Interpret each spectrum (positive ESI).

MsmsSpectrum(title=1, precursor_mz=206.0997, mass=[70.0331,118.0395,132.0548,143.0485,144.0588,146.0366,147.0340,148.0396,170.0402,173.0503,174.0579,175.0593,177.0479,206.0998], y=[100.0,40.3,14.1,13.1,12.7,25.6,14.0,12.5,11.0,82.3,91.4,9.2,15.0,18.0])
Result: Unknown. Elutes at 73 s.

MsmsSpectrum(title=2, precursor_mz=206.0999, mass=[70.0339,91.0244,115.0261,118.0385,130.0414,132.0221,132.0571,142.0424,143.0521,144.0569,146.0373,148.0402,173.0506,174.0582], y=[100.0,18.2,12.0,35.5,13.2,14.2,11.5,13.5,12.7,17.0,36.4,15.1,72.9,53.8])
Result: Not annotated. Elutes at 72 s.

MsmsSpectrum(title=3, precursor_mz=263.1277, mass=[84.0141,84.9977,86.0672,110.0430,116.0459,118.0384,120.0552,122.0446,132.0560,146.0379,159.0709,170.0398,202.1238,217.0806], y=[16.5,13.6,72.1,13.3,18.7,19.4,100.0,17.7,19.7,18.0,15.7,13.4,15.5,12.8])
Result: Fragments with one fitting formula: 120.0552 C6H6N3+. Elutes at 70 s.

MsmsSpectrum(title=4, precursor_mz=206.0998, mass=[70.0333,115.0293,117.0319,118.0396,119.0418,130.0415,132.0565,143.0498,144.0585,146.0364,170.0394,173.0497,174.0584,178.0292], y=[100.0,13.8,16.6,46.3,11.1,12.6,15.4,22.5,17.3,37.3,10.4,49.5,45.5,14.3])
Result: Unassigned. Elutes at 70 s.

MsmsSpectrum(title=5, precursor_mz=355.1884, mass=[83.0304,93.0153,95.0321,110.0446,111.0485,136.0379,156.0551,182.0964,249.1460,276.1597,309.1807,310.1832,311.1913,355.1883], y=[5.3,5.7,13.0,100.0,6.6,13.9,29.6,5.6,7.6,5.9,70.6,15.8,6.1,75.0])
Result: Fragments with one fitting formula: 156.0551 C9H6N3+. Tentative formulas, best first: C17H27N2O6+ (47% of fragment height). Elutes at 65 s.

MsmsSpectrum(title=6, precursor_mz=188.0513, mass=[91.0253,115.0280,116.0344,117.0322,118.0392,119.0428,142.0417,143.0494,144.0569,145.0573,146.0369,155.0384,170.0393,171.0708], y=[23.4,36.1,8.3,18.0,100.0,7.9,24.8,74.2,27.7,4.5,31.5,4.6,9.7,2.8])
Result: Not annotated. Elutes at 58 s.

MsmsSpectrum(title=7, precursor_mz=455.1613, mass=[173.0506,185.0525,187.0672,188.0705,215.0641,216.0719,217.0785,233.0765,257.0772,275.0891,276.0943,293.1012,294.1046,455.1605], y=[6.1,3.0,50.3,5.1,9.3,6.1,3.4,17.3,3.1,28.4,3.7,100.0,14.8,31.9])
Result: Tentative formulas, best first: C19H27N4O7S+ (100% of fragment height). Elutes at 86 s.

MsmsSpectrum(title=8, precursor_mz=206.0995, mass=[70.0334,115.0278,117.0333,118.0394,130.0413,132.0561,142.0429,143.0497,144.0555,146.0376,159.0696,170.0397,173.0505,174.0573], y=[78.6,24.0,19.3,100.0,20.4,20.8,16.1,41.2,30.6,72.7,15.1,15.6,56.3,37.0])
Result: No confident match or formula. Elutes at 68 s.

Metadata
Source: Cortinarius athabascus
Mass spectrometer: impact HD
Material: mushroom fruiting body tissue
Setting: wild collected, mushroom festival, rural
Extract: methanol
Data set: Mount Pisgah Mushrooms 2019 Samples
Keywords: Mushrooms, Mount Pisgah
